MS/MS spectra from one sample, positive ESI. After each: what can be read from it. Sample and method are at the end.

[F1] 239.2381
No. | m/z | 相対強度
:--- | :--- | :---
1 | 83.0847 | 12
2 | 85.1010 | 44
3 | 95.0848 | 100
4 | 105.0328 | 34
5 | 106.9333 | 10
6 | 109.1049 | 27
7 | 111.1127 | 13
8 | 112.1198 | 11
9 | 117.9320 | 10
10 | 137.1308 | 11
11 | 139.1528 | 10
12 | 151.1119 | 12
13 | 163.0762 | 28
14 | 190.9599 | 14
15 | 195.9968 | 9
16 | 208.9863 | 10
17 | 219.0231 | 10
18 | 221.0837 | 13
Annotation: Ion formula probably C16H31O+. Observed at 6.7 min.

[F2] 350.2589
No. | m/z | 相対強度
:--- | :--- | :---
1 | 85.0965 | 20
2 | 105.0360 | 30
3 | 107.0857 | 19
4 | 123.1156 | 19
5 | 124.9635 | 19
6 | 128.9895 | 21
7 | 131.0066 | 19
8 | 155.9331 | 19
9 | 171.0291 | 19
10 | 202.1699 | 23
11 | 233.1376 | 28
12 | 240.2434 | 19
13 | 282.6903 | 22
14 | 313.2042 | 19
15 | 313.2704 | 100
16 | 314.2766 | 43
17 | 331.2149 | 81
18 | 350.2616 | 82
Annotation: Low-mass fragments fit 107.0857 C8H11+. Observed at 6.8 min.

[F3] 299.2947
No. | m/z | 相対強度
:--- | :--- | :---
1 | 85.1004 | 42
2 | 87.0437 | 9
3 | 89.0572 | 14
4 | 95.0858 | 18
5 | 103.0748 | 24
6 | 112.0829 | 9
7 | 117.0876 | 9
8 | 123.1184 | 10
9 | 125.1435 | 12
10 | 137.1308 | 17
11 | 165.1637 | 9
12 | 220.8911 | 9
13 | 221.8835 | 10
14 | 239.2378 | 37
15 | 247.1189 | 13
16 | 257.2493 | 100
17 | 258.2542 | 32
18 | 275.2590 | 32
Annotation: Ion formula probably C19H39O2+. Observed at 7.2 min.

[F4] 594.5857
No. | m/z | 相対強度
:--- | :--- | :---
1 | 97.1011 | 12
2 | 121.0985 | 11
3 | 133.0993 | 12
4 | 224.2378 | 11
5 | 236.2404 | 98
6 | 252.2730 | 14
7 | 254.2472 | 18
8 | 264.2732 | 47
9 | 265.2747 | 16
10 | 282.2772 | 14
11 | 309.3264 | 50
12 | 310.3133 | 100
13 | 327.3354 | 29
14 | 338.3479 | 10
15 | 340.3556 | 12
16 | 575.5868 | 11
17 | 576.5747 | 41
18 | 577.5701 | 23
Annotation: Ion formula probably C38H76NO3+. Much of the strong signal is not assigned to this ion. Observed at 9.1 min.

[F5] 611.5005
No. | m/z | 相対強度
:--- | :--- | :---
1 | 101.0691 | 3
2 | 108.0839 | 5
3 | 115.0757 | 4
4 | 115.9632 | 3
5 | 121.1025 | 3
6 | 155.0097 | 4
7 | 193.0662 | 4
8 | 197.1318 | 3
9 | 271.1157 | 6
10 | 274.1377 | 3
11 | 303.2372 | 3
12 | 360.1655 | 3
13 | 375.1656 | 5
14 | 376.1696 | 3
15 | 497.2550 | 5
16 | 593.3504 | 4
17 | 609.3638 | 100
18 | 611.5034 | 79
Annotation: Ion formula probably C38H68NaO4+. Another ion of the same compound would help confirm this. Observed at 9.1 min.

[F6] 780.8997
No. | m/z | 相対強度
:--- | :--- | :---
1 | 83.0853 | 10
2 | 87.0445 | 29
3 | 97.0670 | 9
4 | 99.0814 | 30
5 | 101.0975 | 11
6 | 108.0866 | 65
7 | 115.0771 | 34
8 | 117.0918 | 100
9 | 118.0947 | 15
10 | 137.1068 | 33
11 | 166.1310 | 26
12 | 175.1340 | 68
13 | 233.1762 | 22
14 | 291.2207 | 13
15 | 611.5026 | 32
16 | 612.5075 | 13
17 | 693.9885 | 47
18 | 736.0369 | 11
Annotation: Low-mass fragments fit 117.0918 C6H13O2+, 87.0445 C4H7O2+, 83.0853 C6H11+. Observed at 9.3 min.

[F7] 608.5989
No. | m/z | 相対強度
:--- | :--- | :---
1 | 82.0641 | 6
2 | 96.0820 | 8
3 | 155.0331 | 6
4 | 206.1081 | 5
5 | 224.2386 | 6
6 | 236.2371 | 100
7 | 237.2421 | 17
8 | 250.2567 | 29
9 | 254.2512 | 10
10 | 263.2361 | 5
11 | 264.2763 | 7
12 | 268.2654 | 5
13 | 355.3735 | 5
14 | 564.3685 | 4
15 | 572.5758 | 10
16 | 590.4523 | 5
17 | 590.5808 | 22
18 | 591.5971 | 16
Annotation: A weak lead: Cer 39:1;O2, C39H77NO3, [M+H]+. A better scan would help confirm this. Observed at 9.9 min.
Fragment ions: 236.2371 C16H30N+; 263.2361 C18H31O+; 572.5758 C39H74NO+ (loss of 2 H2O)

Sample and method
Organism: Homo sapiens
Mass spectrometer: maXis
Study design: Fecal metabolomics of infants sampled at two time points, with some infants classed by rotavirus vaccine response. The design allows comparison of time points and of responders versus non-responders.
Recent antibiotic use: <1 week
Material: stool
Clinical group: rotavirus vaccine non-responder
Extract: ethanol extraction
Data set: CMI - UVA Fecal Metabolomics 10.11.2018
